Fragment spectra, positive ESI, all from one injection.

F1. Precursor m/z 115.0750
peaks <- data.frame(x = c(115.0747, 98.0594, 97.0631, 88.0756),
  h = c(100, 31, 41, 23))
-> Composition C6H11O2+; not identified further. A better scan would help confirm this. tR 110 s.

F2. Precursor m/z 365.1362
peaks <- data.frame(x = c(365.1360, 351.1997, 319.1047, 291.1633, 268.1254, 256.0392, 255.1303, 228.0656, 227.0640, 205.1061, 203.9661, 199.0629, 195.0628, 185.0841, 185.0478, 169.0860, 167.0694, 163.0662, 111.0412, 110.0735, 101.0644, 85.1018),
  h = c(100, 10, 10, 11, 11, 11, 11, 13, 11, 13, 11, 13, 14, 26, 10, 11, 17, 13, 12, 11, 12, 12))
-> Ion formula probably C20H22NaO5+. This ion alone may not settle the call. tR 111 s.

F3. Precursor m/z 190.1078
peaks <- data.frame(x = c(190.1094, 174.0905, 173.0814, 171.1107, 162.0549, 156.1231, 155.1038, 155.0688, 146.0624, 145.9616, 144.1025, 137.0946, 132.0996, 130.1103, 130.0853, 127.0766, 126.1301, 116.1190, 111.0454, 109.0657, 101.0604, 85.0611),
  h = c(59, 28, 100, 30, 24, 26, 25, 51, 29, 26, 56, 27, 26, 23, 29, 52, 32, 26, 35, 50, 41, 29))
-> Losses from the precursor: NH3 to 173.0814, CH2O2 to 144.1025, C2H4O2 to 130.0853. Small ions: 144.1025 C7H14NO2+, 116.1190 C5H14N3+, 101.0604 C5H9O2+. No formula scored well. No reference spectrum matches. tR 111 s.

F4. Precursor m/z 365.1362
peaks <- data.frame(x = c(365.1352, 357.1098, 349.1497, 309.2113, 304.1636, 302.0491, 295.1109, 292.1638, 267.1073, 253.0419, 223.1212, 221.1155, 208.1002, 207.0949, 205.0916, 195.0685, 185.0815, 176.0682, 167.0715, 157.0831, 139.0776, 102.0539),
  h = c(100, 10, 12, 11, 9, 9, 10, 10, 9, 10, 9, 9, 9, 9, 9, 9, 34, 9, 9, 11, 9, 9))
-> Composition C20H22NaO5+; not identified further. This ion alone may not settle the call. tR 112 s.

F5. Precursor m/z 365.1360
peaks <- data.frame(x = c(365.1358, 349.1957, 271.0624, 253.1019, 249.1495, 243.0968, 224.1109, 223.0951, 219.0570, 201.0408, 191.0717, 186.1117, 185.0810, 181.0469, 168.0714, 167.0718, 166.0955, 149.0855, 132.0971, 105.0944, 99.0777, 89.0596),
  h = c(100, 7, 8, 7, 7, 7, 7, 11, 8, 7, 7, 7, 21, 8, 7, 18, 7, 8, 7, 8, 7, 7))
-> Composition C20H22NaO5+; not identified further. This ion alone may not settle the call. tR 115 s.

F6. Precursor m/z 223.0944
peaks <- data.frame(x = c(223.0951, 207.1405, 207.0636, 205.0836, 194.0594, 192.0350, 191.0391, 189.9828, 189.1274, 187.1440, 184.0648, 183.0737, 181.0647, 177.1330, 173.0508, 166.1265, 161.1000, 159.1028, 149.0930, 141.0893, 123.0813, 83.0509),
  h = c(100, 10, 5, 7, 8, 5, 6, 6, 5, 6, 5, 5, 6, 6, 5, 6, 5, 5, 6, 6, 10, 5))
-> Ion formula probably C10H16NaO4+. tR 118 s.

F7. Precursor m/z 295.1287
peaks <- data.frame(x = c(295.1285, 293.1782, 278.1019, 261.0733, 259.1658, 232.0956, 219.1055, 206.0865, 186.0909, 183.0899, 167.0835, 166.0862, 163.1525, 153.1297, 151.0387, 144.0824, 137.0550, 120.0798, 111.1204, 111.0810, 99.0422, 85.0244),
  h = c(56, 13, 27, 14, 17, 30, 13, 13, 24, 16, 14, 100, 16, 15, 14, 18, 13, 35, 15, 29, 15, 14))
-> [M+H]+ of C14H18N2O5; best candidate, uncertain: Glutamylphenylalanine, NC(CCC(=O)NC(Cc1ccccc1)C(=O)O)C(=O)O. tR 118 s.

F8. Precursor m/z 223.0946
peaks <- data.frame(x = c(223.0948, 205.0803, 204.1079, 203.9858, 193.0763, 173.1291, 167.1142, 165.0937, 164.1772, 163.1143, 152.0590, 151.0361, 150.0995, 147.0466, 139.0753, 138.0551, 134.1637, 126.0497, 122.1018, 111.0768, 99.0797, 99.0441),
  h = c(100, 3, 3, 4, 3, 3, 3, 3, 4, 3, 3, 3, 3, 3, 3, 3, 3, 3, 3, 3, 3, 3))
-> Ion formula probably C10H16NaO4+. A better scan would help confirm this. tR 121 s.

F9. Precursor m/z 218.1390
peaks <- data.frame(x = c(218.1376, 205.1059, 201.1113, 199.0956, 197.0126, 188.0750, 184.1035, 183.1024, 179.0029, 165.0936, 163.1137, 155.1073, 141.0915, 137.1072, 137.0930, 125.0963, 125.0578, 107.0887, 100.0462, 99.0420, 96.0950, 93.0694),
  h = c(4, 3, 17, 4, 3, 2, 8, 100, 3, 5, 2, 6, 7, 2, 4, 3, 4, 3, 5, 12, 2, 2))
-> C10H20NO4+; most likely C10H16O4 as [M+NH4]+. No structure assigned. A better scan would help confirm this. (p = 0.92). tR 121 s.
Fragment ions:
- 141.0915 C8H13O2+ (C2H7NO2 lost)
- 155.1073 C9H15O2+ (CH5NO2 lost)
- 183.1024 C10H15O3+ (H2O + NH3 lost)
- 201.1113 C10H17O4+ (NH3 lost)
- 218.1376 C10H20NO4+ (precursor)
Structure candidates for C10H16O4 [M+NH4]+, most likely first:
- 6,9-dioxo-decanoic acid, CC(=O)CCC(=O)CCCCC(=O)O (0.06)
- 2-[1-(carboxymethyl)cyclohexyl]acetic acid, O=C(O)CC1(CC(=O)O)CCCCC1 (0.04)
- CC12CCC3(C)C(C)(OOC3(C)O1)O2 (0.03)
- other (0.87)

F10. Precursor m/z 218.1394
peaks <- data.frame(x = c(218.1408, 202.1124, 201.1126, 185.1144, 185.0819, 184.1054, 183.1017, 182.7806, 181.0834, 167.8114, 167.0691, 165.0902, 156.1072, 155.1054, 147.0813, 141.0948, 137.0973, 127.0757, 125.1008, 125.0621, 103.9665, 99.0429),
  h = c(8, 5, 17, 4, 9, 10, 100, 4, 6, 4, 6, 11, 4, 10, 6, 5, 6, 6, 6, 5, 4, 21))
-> Composition C10H20NO4+; not identified further. A better scan would help confirm this. (p = 0.97). tR 122 s.
Fragment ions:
- 127.0757 C7H11O2+ (C3H9NO2 lost)
- 147.0813 C10H11O+ (H9NO3 lost)
- 165.0902 C10H13O2+ (2 H2O + NH3 lost)
- 183.1017 C10H15O3+ (H2O + NH3 lost)
- 201.1126 C10H17O4+ (NH3 lost)
- 218.1408 C10H20NO4+ (precursor)

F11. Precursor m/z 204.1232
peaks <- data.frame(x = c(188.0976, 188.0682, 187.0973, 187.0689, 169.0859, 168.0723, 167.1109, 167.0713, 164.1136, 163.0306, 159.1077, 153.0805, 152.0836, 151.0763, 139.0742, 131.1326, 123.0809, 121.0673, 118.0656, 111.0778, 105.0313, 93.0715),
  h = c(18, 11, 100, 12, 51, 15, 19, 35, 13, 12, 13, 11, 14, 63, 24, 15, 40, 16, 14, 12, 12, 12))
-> Composition C9H18NO4+; not identified further. tR 124 s.

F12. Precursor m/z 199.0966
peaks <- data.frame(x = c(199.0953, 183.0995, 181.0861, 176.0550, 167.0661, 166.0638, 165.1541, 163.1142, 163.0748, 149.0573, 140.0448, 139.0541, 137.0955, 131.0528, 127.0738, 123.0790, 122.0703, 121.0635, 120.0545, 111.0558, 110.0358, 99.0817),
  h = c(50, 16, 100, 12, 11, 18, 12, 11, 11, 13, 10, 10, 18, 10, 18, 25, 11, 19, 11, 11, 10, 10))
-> Composition C10H15O4+; not identified further. A better scan would help confirm this. tR 125 s.

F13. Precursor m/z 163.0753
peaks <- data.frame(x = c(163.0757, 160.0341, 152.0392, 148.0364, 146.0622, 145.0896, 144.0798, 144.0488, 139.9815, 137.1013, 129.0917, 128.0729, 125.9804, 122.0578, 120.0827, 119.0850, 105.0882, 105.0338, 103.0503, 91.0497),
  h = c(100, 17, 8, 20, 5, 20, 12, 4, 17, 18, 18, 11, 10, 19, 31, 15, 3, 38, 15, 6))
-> Losses from the precursor: CO2 to 119.0850. Small ions: 119.0850 C9H11+. No formula scored well. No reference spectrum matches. tR 127 s.

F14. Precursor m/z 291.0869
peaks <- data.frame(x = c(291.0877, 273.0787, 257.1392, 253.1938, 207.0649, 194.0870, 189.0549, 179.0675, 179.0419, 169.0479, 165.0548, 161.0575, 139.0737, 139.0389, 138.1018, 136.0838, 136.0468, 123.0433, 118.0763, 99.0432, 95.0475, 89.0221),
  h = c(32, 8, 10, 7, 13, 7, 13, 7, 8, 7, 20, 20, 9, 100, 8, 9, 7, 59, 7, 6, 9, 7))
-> [M+H]+ of C15H14O6; a weak lead is epicatechin, Oc1cc(O)c2c(c1)OC(c1ccc(O)c(O)c1)C(O)C2 or something close to it. Likely class: Flavonoids. (p = 0.65). tR 128 s.
Fragment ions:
- 99.0432 C5H7O2+
- 123.0433 C7H7O2+
- 139.0389 C7H7O3+
- 165.0548 C9H9O3+
- 189.0549 C11H9O3+
- 207.0649 C11H11O4+ (C4H4O2 lost)
- 291.0877 C15H15O6+ (precursor)
Structure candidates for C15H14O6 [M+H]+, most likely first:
- epicatechin, Oc1cc(O)c2c(c1)OC(c1ccc(O)c(O)c1)C(O)C2 (0.24)
- other (0.76)

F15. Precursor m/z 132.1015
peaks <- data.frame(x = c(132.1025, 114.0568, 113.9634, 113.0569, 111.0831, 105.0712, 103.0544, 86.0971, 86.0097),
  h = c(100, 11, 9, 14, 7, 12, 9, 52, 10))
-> Composition C6H14NO2+; not identified further. A better scan would help confirm this. tR 129 s.

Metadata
Species: Homo sapiens
Instrument: maXis
Preparation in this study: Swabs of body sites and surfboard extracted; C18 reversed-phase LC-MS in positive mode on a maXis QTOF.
Run details: method: C18 reversed phase, positive mode, maXis; material: skin swab: Hand
Study: Surferbiome Ireland
Keywords: surfer, american gut
